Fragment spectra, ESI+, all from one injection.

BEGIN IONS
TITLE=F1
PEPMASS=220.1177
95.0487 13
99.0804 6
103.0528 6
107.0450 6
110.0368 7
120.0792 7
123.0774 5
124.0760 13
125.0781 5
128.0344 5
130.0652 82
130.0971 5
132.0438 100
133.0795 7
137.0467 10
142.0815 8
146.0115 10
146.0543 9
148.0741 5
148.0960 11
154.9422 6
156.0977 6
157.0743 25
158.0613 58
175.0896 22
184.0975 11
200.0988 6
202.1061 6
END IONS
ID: [M+H]+ of C9H17NO5, probably pantothenic acid, CC(C)(CO)C(O)C(=O)NCCC(=O)O. Retention time: 0.5 min.
Structure candidates for C9H17NO5 [M+H]+, most likely first: pantothenic acid, CC(C)(CO)C(O)C(=O)NCCC(=O)O 0.76; 3-[(2,4-dihydroxy-4-methylpentanoyl)amino]propanoic acid, CC(C)(O)CC(O)C(=O)NCCC(=O)O 0.03; none of these 0.21
Annotated peaks: 95.0487: C6H7O+ (C3H11NO4 lost); 99.0804: C6H11O+ (C3H7NO4 lost); 124.0760: C7H10NO+ (C2H8O4 lost); 130.0652: C9H8N+ (H10O5 lost); 132.0438: C8H6NO+ (CH12O4 lost); 137.0467: C7H7NO2+•; 184.0975: C9H14NO3+ (2 H2O lost)

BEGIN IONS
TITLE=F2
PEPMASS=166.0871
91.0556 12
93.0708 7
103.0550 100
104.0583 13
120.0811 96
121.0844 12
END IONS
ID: [M+H]+ of C9H11NO2; a weak lead is Phenylalanine, NC(Cc1ccccc1)C(=O)O or something close to it. Retention time: 0.5 min.
Structure candidates for C9H11NO2 [M+H]+, most likely first: Phenylalanine, NC(Cc1ccccc1)C(=O)O 0.36; none of these 0.64
Annotated peaks: 93.0708: C7H9+ (C2H3NO2 lost); 103.0550: C8H7+ (CH5NO2 lost); 120.0811: C8H10N+ (CH2O2 lost)

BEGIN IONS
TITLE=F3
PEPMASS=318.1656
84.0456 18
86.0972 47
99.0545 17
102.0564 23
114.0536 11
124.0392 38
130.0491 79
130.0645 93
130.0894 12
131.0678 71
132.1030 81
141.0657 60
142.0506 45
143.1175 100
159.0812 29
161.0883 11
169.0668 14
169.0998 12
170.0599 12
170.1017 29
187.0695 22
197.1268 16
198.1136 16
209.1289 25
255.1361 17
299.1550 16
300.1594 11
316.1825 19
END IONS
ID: Ion C13H24N3O6+, likely [M+H]+ of C13H23N3O6; structure open. Retention time: 0.7 min.
Structure candidates for C13H23N3O6 [M+H]+, most likely first: Gly-Glu-Leu, CC(C)CC(NC(=O)C(CCC(=O)O)NC(=O)CN)C(=O)O 0.10; Gly-Glu-Ile, CCC(C)C(NC(=O)C(CCC(=O)O)NC(=O)CN)C(=O)O 0.07; CC(C)CC(NC(=O)CNC(=O)CCC(N)C(=O)O)C(=O)O (in silico) 0.07; Glu-Gly-Leu, CC(C)CC(NC(=O)CNC(=O)C(N)CCC(=O)O)C(=O)O 0.06; Glu-Gly-Ile, CCC(C)C(NC(=O)CNC(=O)C(N)CCC(=O)O)C(=O)O 0.04; none of these 0.66
Annotated peaks: 86.0972: C5H12N+; 99.0545: C4H7N2O+; 124.0392: C6H6NO2+ (C7H18N2O4 lost); 130.0491: C5H8NO3+ (C8H16N2O3 lost); 130.0645: C9H8N+ (C4H16N2O6 lost); 132.1030: C6H14NO2+ (C7H10N2O4 lost); 141.0657: C6H9N2O2+ (C7H15NO4 lost); 142.0506: C6H8NO3+ (C7H16N2O3 lost); 143.1175: C7H15N2O+ (C6H9NO5 lost); 159.0812: C11H11O+ (C2H13N3O5 lost); 170.0599: C11H8NO+ (C2H16N2O5 lost); 198.1136: C10H16NO3+ (C3H8N2O3 lost); 209.1289: C11H17N2O2+ (C2H7NO4 lost)

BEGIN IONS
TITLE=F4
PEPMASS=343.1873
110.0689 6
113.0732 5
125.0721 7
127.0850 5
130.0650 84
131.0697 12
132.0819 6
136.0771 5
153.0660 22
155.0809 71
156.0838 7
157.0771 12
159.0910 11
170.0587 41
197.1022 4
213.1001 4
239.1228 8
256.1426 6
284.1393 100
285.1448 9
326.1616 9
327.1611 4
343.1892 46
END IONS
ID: [M+H]+ of C17H22N6O2; a weak lead is NC(N)=NCCCC1NC(=O)C(Cc2c[nH]c3ccccc23)NC1=O or something close to it. Retention time: 0.9 min.
Structure candidates for C17H22N6O2 [M+H]+, most likely first: NC(N)=NCCCC1NC(=O)C(Cc2c[nH]c3ccccc23)NC1=O 0.53; none of these 0.47
Annotated peaks: 125.0721: C6H9N2O+; 130.0650: C9H8N+; 132.0819: C9H10N+; 153.0660: C7H9N2O2+ (C10H14N4 lost); 155.0809: C7H11N2O2+ (C10H12N4 lost); 157.0771: C10H9N2+ (C7H14N4O2 lost); 159.0910: C10H11N2+ (C7H12N4O2 lost); 170.0587: C9H6N4+•; 284.1393: C16H18N3O2+ (CH5N3 lost); 326.1616: C17H20N5O2+ (NH3 lost); 343.1892: C17H23N6O2+ (precursor)

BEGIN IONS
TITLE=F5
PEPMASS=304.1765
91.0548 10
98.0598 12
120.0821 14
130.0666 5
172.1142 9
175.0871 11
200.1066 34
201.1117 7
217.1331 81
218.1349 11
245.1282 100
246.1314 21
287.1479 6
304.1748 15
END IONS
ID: [M+H]+ of C15H21N5O2; probably N=C(N)NCCCC1NC(=O)C(Cc2ccccc2)NC1=O or a near isomer. Likely class: Carboxylic acids and derivatives. Retention time: 0.8 min.
Structure candidates for C15H21N5O2 [M+H]+, most likely first: N=C(N)NCCCC1NC(=O)C(Cc2ccccc2)NC1=O 0.78; none of these 0.22
Annotated peaks: 91.0548: C7H7+; 98.0598: C5H8NO+; 175.0871: C10H11N2O+ (C5H11N3O lost); 200.1066: C13H14NO+ (C2H8N4O lost); 217.1331: C13H17N2O+ (C2H5N3O lost); 245.1282: C14H17N2O2+ (CH5N3 lost); 304.1748: C15H22N5O2+ (precursor)

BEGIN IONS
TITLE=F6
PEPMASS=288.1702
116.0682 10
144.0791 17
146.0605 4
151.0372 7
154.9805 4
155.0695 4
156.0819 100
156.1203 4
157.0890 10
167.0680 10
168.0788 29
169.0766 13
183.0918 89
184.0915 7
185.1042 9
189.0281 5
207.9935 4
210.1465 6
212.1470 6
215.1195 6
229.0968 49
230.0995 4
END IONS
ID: Ion C16H22N3O2+, likely [M+H]+ of C16H21N3O2; structure open. This scan alone may not settle the call. Retention time: 2.0 min.
Annotated peaks: 146.0605: C9H8NO+ (C7H14N2O lost); 156.0819: C11H10N+ (C5H12N2O2 lost); 157.0890: C11H11N+•; 169.0766: C11H9N2+ (C5H13NO2 lost); 229.0968: C13H13N2O2+ (C3H9N lost)

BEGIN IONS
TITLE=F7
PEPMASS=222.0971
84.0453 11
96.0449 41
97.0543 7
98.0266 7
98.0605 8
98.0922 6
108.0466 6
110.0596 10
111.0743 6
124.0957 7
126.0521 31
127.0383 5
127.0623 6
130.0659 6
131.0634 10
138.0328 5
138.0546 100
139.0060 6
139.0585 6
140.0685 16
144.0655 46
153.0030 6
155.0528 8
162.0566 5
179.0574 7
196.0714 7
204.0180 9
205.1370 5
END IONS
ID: [M+H]+ of C8H15NO6; a weak lead is N-acetylglucosamine, CC(=O)NC1C(O)OC(CO)C(O)C1O or something close to it. This scan alone may not settle the call. Retention time: 0.3 min.
Structure candidates for C8H15NO6 [M+H]+, most likely first: N-acetylglucosamine, CC(=O)NC1C(O)OC(CO)C(O)C1O 0.35; N-Acetyl-D-Mannosamine, CC(=O)NC(C=O)C(O)C(O)C(O)CO 0.09; C=C(O)NC1C(O)OC(CO)C(O)C1O 0.04; CC(=O)NC1C(O)C(O)OC(CO)C1O 0.03; none of these 0.49
Annotated peaks: 84.0453: C4H6NO+ (C4H10O5 lost); 96.0449: C5H6NO+ (C3H10O5 lost); 98.0605: C5H8NO+ (C3H8O5 lost); 110.0596: C6H8NO+ (C2H8O5 lost); 127.0383: C6H7O3+ (C2H9NO3 lost); 138.0546: C7H8NO2+ (CH8O4 lost); 144.0655: C6H10NO3+ (C2H6O3 lost)

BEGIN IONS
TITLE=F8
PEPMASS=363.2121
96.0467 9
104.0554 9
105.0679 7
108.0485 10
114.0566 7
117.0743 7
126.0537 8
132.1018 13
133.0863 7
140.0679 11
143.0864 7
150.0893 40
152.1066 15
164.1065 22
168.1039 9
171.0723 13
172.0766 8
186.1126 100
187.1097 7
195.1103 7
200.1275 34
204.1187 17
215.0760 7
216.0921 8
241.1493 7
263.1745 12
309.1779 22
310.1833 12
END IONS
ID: Ion C16H31N2O7+, likely [M+H]+ of C16H30N2O7; structure open. This scan alone may not settle the call. Retention time: 1.0 min.
Annotated peaks: 132.1018: C6H14NO2+; 133.0863: C6H13O3+; 143.0864: C11H11+; 152.1066: C9H14NO+; 164.1065: C10H14NO+ (C6H17NO6 lost); 172.0766: C11H10NO+ (C5H21NO6 lost); 186.1126: C9H16NO3+ (C7H15NO4 lost); 200.1275: C10H18NO3+ (C6H13NO4 lost)

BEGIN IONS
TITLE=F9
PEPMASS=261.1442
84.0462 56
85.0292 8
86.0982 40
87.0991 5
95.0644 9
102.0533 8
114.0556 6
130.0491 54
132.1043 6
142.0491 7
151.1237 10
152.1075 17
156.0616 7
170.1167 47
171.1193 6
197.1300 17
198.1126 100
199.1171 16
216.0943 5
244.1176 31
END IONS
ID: Ion C11H21N2O5+, likely [M+H]+ of C11H20N2O5; structure open. Likely class: Carboxylic acids and derivatives. This scan alone may not settle the call. Retention time: 0.8 min.
Structure candidates for C11H20N2O5 [M+H]+, most likely first: gamma-Glutamylleucine, CC(C)CC(NC(=O)CCC(N)C(=O)O)C(=O)O 0.14; gamma-Glu-Ile, CCC(C)C(NC(=O)CCC(N)C(=O)O)C(=O)O 0.14; none of these 0.72
Annotated peaks: 85.0292: C4H5O2+ (C7H16N2O3 lost); 114.0556: C5H8NO2+ (C6H13NO3 lost); 130.0491: C5H8NO3+ (C6H13NO2 lost); 142.0491: C6H8NO3+ (C5H13NO2 lost); 151.1237: C9H15N2+ (C2H6O5 lost); 152.1075: C9H14NO+ (C2H7NO4 lost); 198.1126: C10H16NO3+ (CH5NO2 lost); 244.1176: C11H18NO5+ (NH3 lost)

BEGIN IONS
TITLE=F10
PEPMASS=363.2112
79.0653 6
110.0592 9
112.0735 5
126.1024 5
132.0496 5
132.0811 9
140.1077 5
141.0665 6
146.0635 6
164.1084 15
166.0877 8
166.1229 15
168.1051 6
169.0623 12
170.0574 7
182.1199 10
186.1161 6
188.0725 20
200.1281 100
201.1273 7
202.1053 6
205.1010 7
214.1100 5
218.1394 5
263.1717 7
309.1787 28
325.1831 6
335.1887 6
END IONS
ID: Best ion formula, uncertain: C16H31N2O7+. This scan alone may not settle the call. Retention time: 0.9 min.
Annotated peaks: 132.0811: C9H10N+; 140.1077: C8H14NO+; 141.0665: C6H9N2O2+; 166.1229: C10H16NO+ (C6H15NO6 lost); 200.1281: C10H18NO3+ (C6H13NO4 lost); 201.1273: C14H17O+ (C2H14N2O6 lost); 218.1394: C10H20NO4+ (C6H11NO3 lost)

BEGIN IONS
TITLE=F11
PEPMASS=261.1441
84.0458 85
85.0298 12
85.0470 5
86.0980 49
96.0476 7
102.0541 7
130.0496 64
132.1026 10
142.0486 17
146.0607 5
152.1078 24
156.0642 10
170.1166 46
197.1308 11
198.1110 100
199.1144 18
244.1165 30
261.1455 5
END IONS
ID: The ion is C11H21N2O5+. This scan alone may not settle the call. Retention time: 0.8 min.

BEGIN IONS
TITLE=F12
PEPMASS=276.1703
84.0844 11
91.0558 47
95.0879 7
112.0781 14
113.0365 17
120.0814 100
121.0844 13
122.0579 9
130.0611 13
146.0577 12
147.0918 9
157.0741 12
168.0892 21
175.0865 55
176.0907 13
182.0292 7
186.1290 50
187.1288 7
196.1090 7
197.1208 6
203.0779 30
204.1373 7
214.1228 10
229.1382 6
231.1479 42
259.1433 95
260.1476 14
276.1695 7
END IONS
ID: Ion C15H22N3O2+, likely [M+H]+ of C15H21N3O2; structure open. This scan alone may not settle the call. Retention time: 0.6 min.
Structure candidates, most likely first: 3-(4-aminobutyl)-6-benzylpiperazine-2,5-dione, NCCCCC1NC(=O)C(Cc2ccccc2)NC1=O as [M+H]+ 0.31; phenylalanyllysine, NCCCCC(NC(=O)C(N)Cc1ccccc1)C(=O)O as [M+H-H2O]+ 0.04; none of these 0.65
Annotated peaks: 120.0814: C8H10N+ (C7H12N2O2 lost); 130.0611: C4H8N3O2+ (C11H14 lost); 147.0918: C9H11N2+ (C6H11NO2 lost); 168.0892: C8H12N2O2+•; 175.0865: C10H11N2O+ (C5H11NO lost); 186.1290: C13H16N+ (C2H6N2O2 lost); 196.1090: C9H14N3O2+ (C6H8 lost); 214.1228: C14H16NO+ (CH6N2O lost); 259.1433: C15H19N2O2+ (NH3 lost); 276.1695: C15H22N3O2+ (precursor)

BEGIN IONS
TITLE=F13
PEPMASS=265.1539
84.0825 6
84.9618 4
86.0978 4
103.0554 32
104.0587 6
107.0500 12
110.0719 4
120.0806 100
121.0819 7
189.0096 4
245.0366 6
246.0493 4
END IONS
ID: Ion C14H21N2O3+, likely [M+H]+ of C14H20N2O3; structure open. This scan alone may not settle the call. Retention time: 1.3 min.
Annotated peaks: 107.0500: C7H7O+ (C7H14N2O2 lost); 120.0806: C8H10N+ (C6H11NO3 lost)

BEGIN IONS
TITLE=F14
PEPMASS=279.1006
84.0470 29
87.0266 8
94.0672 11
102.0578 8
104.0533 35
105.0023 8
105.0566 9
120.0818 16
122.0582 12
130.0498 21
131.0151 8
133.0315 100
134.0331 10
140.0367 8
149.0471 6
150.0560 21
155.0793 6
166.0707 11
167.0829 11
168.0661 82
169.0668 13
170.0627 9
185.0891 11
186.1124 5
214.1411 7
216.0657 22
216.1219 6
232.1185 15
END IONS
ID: [M+H]+ of C10H18N2O5S, probably gamma-Glutamylmethionine, CSCCC(NC(=O)CCC(N)C(=O)O)C(=O)O. Likely class: Carboxylic acids and derivatives. Retention time: 0.4 min.
Structure candidates for C10H18N2O5S [M+H]+, most likely first: gamma-Glutamylmethionine, CSCCC(NC(=O)CCC(N)C(=O)O)C(=O)O 0.74; none of these 0.26
Annotated peaks: 87.0266: C4H7S+ (C6H12N2O5 lost); 104.0533: C4H10NS+ (C6H9NO5 lost); 120.0818: C8H10N+ (C2H9NO5S lost); 130.0498: C5H8NO3+ from *C(=O)CCC(N)C(=O)O; 133.0315: C5H9O2S+ from *C(CCSC)C(=O)O; 150.0560: C8H8NO2+ (C2H11NO3S lost); 166.0707: C5H12NO5+ (C5H7NS lost); 168.0661: C8H10NO3+ (C2H9NO2S lost); 170.0627: C8H12NOS+ (C2H7NO4 lost); 186.1124: C9H16NO3+ (CH3NO2S lost); 232.1185: C10H18NO5+ (HNS lost)

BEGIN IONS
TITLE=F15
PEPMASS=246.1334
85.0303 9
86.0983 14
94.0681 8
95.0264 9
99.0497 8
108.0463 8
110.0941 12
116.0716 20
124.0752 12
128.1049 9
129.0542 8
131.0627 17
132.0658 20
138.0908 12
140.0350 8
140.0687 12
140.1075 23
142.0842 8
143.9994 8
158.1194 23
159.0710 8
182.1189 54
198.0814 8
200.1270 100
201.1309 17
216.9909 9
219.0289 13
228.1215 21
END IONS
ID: The ion is C11H20NO5+. Retention time: 0.4 min.

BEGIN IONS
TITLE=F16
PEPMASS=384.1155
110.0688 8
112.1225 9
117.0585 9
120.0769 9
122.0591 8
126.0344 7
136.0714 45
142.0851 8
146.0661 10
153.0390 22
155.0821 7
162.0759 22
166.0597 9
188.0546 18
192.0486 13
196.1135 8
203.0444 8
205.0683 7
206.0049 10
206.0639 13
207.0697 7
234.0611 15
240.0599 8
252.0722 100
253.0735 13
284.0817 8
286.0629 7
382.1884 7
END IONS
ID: Tentatively S-N6-succinyladenosine, O=C(O)CC(Nc1ncnc2c1ncn2C1OC(CO)C(O)C1O)C(=O)O (C14H17N5O8, [M+H]+). Retention time: 0.7 min.
Structure candidates for C14H17N5O8 [M+H]+, most likely first: S-N6-succinyladenosine, O=C(O)CC(Nc1ncnc2c1ncn2C1OC(CO)C(O)C1O)C(=O)O 0.55; N=C1N=C2C(C(=O)N1)N(CC=CC(=O)O)C(=O)N2C1OC(CO)C(O)C1O 0.07; O=C(O)CCC(=O)Nc1nc2c(ncn2C2OC(CO)C(O)C2O)c(=O)[nH]1 (in silico) 0.04; none of these 0.34
Annotated peaks: 120.0769: C3H10N3O2+; 136.0714: C3H10N3O3+; 153.0390: C4H9O6+; 155.0821: C7H11N2O2+; 162.0759: C6H12NO4+; 188.0546: C5H8N4O4+•; 206.0049: C4H4N3O7+ (C10H14N2O lost); 234.0611: C8H12NO7+ (C6H6N4O lost)

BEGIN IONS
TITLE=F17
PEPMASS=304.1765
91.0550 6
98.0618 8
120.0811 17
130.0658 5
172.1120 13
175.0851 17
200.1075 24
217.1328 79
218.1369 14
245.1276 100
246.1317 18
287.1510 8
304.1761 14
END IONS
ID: [M+H]+ of C15H21N5O2; probably N=C(N)NCCCC1NC(=O)C(Cc2ccccc2)NC1=O or a near isomer. Likely class: Carboxylic acids and derivatives. Retention time: 0.8 min.
Structure candidates for C15H21N5O2 [M+H]+, most likely first: N=C(N)NCCCC1NC(=O)C(Cc2ccccc2)NC1=O 0.79; none of these 0.21
Annotated peaks: 91.0550: C7H7+; 120.0811: C8H10N+ (C7H12N4O2 lost); 130.0658: C9H8N+ (C6H14N4O2 lost); 172.1120: C12H14N+ (C3H8N4O2 lost); 175.0851: C8H9N5+•; 200.1075: C13H14NO+ (C2H8N4O lost); 217.1328: C11H15N5+•; 245.1276: C12H15N5O+•; 287.1510: C15H19N4O2+ (NH3 lost); 304.1761: C15H22N5O2+ (precursor)

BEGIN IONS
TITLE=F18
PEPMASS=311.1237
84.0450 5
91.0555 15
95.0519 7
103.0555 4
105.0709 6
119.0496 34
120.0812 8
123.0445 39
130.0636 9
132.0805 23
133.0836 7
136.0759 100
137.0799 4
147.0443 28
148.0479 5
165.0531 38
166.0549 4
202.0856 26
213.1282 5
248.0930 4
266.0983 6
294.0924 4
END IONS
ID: [M+H]+ of C14H18N2O6, probably Glutamyltyrosine, NC(CCC(=O)NC(Cc1ccc(O)cc1)C(=O)O)C(=O)O. Likely class: Carboxylic acids and derivatives. Retention time: 0.6 min.
Structure candidates for C14H18N2O6 [M+H]+, most likely first: Glutamyltyrosine, NC(CCC(=O)NC(Cc1ccc(O)cc1)C(=O)O)C(=O)O 0.89; none of these 0.11
Annotated peaks: 84.0450: C4H6NO+; 105.0709: C8H9+; 119.0496: C8H7O+ (C6H12N2O5 lost); 120.0812: C8H10N+ phenylalanine immonium; 123.0445: C7H7O2+ (C7H12N2O4 lost); 132.0805: C9H10N+ (C5H9NO6 lost); 136.0759: C8H10NO+ tyrosine immonium; 147.0443: C9H7O2+ (C5H12N2O4 lost); 202.0856: C12H12NO2+ (C2H7NO4 lost); 248.0930: C13H14NO4+ (CH5NO2 lost)

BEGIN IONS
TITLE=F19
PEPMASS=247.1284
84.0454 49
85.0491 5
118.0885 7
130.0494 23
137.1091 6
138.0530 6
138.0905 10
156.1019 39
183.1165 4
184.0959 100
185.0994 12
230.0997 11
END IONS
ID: The ion is C10H19N2O5+. This scan alone may not settle the call. Retention time: 0.4 min.

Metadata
Species: Mus musculus
Mass spectrometer: impact
Method: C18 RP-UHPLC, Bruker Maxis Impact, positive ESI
Health: healthy
Material: caecum tissue
Extract: methanol-water (1:1)
Study: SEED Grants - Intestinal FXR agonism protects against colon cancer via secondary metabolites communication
